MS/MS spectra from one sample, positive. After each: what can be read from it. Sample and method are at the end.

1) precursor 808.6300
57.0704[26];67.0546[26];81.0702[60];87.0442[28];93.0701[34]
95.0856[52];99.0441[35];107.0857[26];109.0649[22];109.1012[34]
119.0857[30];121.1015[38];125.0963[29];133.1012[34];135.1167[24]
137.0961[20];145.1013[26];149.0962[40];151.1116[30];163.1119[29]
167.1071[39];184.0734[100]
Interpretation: Low-mass fragments fit 163.1119 C11H15O+, 149.0962 C10H13O+, 145.1013 C11H13+, 135.1167 C10H15+, 119.0857 C9H11+, 109.1012 C8H13+, 109.0649 C7H9O+, 107.0857 C8H11+, 99.0441 C5H7O2+, 95.0856 C7H11+, 93.0701 C7H9+, 87.0442 C4H7O2+, 81.0702 C6H9+, 67.0546 C5H7+, 57.0704 C4H9+. No formula scored well. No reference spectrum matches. Retention 427 s.

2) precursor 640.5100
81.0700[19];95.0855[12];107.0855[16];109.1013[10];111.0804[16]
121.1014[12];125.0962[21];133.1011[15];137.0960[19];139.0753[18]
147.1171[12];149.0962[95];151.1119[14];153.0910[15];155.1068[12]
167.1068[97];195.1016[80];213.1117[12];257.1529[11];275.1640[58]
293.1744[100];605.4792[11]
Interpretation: Low-mass fragments fit 155.1068 C9H15O2+, 151.1119 C10H15O+, 149.0962 C10H13O+, 147.1171 C11H15+, 109.1013 C8H13+, 107.0855 C8H11+, 95.0855 C7H11+, 81.0700 C6H9+. No formula scored well. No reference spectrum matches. Retention 427 s.

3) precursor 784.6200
55.0549[17] = C4H7+;57.0704[30] = C4H9+;67.0547[24] = C5H7+;69.0703[26] = C5H9+;71.0859[34] = C5H11+
81.0701[54] = C6H9+;83.0858[31] = C6H11+;93.0699[28] = C7H9+;95.0855[50] = C7H11+;97.1015[31] = C7H13+
107.0854[26] = C8H11+;109.1011[47] = C8H13+;111.0807[29] = C7H11O+;121.1012[33];123.0804[21]
125.0963[37];149.0961[19] = C10H13O+;153.0914[19] = C9H13O2+;184.0733[100] = C5H15NO4P+;189.1121[19] = C9H17O4+
227.1271[32] = C12H19O4+;483.3693[19]
Interpretation: Best ion formula, uncertain: C45H87NO7P+. Estimated probability 0.75. Retention 426 s.

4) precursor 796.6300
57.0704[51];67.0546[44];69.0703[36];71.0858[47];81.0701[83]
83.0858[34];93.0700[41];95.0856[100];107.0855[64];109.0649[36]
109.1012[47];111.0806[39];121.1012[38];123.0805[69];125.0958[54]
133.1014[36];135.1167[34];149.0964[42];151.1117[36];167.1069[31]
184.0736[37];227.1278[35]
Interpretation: Low-mass fragments fit 149.0964 C10H13O+, 135.1167 C10H15+, 111.0806 C7H11O+, 109.1012 C8H13+, 109.0649 C7H9O+, 107.0855 C8H11+, 95.0856 C7H11+, 93.0700 C7H9+, 83.0858 C6H11+, 81.0701 C6H9+, 71.0858 C5H11+, 69.0703 C5H9+, 67.0546 C5H7+, 57.0704 C4H9+. No formula scored well. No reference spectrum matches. Retention 428 s.

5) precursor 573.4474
70.0654[3];81.0336[3];233.1149[100] = C12H18NaO3+;234.1183[4];261.1458[11] = C14H22NaO3+
573.4489[32] = precursor
Interpretation: Best ion formula, uncertain: C34H62NaO5+. Another ion of the same compound would help confirm this. Estimated probability 0.68. Retention 429 s.

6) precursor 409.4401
55.0548[29] = C4H7+;57.0704[85] = C4H9+;67.0546[8] = C5H7+;69.0702[85] = C5H9+;71.0859[73] = C5H11+
81.0701[40] = C6H9+;83.0857[98] = C6H11+;85.1013[43] = C6H13+;87.0441[25];95.0855[49] = C7H11+
97.0647[15];97.1012[100] = C7H13+;109.1013[30] = C8H13+;111.1169[67] = C8H15+;121.1011[14]
123.1168[18] = C9H15+;125.1325[22] = C9H17+;135.1169[12];137.1328[25] = C10H17+;149.1327[15]
163.1479[7];227.1426[19]
Interpretation: Likely formula C28H56O ([M+H]+, ion C28H57O+). Estimated probability 0.85. Retention 427 s.

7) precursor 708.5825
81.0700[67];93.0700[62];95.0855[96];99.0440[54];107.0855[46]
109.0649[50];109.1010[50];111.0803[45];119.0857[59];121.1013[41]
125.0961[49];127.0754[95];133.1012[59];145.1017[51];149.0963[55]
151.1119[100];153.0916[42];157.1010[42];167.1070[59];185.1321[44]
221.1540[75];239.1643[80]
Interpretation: Low-mass fragments fit 157.1010 C12H13+, 153.0916 C9H13O2+, 151.1119 C10H15O+, 149.0963 C10H13O+, 145.1017 C11H13+, 127.0754 C7H11O2+, 119.0857 C9H11+, 109.1010 C8H13+, 109.0649 C7H9O+, 107.0855 C8H11+, 95.0855 C7H11+, 93.0700 C7H9+, 81.0700 C6H9+. No formula scored well. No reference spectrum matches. Retention 426 s.

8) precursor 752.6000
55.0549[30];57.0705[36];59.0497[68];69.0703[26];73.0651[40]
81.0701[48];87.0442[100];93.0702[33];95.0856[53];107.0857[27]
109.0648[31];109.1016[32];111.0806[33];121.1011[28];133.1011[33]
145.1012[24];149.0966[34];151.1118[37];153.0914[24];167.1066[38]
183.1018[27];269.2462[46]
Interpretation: Low-mass fragments fit 151.1118 C10H15O+, 149.0966 C10H13O+, 145.1012 C11H13+, 111.0806 C7H11O+, 109.1016 C8H13+, 109.0648 C7H9O+, 107.0857 C8H11+, 95.0856 C7H11+, 93.0702 C7H9+, 87.0442 C4H7O2+, 81.0701 C6H9+, 73.0651 C4H9O+, 69.0703 C5H9+, 59.0497 C3H7O+, 57.0705 C4H9+, 55.0549 C4H7+. Tentative formulas, best first: C44H82NO8+, score 0.21; C42H83NNaO8+, score 0.10. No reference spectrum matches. Retention 428 s.

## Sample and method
Organism: Homo sapiens
MS platform: Q Exactive
Extract: ethanol-water (9:1)
Material: oral cavity
Method: C18 positive ESI, Q Exactive
Clinical group: healthy
Study: Amerindians UrbanizationGradient
